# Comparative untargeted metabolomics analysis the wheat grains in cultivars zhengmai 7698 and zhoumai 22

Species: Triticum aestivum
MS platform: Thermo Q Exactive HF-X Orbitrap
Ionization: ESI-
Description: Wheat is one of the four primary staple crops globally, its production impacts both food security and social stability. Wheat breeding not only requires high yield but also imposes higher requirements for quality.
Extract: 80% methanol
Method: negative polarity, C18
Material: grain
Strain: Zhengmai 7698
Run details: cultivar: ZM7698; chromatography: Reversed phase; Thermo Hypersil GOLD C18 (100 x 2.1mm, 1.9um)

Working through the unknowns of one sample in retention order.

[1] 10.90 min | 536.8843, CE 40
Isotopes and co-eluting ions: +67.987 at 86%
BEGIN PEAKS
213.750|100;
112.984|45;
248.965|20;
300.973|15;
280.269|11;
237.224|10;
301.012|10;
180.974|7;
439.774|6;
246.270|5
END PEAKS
Likely inorganic or metal-containing ion. Confidence 0.65.

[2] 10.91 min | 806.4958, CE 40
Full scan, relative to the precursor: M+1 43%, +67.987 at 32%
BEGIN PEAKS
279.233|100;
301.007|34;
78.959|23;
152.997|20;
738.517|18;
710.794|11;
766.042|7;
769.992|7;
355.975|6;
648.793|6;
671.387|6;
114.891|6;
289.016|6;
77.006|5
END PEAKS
The ion is C42H74NNaO10P-. This ion alone may not settle the call.

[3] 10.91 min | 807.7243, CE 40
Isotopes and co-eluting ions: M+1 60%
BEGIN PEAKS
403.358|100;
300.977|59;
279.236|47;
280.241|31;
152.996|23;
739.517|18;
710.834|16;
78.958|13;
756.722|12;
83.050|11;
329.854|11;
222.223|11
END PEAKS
Best ion formula, uncertain: C54H95O4-. This ion alone may not settle the call. Much of the strong signal is not assigned to this ion.

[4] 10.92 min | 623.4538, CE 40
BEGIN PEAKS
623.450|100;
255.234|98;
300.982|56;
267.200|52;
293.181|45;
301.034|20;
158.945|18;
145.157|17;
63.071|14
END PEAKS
Best ion formula, uncertain: C36H63O8-. A better scan would help confirm this. The spectrum may be mixed.

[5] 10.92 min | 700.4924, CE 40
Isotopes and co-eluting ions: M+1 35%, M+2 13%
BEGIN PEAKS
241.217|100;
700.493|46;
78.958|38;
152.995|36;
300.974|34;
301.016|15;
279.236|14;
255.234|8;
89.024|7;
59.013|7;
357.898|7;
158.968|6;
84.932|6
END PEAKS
The ion is C38H71NO8P-. A better scan would help confirm this.

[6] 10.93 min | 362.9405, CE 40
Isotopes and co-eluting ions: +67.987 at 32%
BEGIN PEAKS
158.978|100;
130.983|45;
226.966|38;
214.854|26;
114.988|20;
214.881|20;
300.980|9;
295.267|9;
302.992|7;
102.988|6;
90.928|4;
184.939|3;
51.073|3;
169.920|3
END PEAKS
Likely inorganic or metal-containing ion. Confidence 0.80.

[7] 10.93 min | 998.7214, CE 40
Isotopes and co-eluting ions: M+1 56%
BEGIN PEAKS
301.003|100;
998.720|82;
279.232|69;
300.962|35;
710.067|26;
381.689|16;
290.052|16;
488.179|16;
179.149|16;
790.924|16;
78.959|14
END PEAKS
Best ion formula, uncertain: C59H101NO9P-. Confidence 0.59.
Chance of each structure for C59H102NO9P [M-H]-: CCCCCC=CCC=CCC=CCCCCC(=O)NCCOP(=O)(O)OCC(COC(=O)CCCCCCCC=CC=CCCCCCC)OC(=O)CCCCCCCC=CC=CCCCCCC, p=8%; CCCCCC=CCC=CCC=CCCCCC(=O)NCCOP(=O)(O)OCC(COC(=O)CCCCCCCC=CC=CCCCCCC)OC(=O)CCCCCCCC=CCC=CCCCCC, p=4%; CCCCCC=CCC=CCC=CCCCCC(=O)NCCOP(=O)(O)OCC(COC(=O)CCCCCCCC=CCC=CCCCCC)OC(=O)CCCCCCCC=CC=CCCCCCC, p=4%; CCCCCC=CCC=CCC=CCC=CCCCC(=O)NCCOP(=O)(O)OCC(COC(=O)CCCCCCCC=CCC=CCCCCC)OC(=O)CCCCC=CCCCCCCCCC, p=4%; CCCCCC=CCC=CCC=CCC=CCCCC(=O)NCCOP(=O)(O)OCC(COC(=O)CCCCCCCC=CCC=CCCCCC)OC(=O)CCCCCCCC=CCCCCCC, p=3%; not listed, p=77%
Annotated peaks: 78.959 O3P-; 279.232 C18H31O2-; 488.179 C25H31NO7P-; 998.720 C59H101NO9P- precursor

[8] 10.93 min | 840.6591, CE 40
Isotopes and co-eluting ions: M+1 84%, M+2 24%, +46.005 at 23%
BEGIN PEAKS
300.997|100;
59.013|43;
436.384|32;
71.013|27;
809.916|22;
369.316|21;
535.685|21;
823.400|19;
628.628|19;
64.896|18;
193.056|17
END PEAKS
Best ion formula, uncertain: C48H90NO10-.
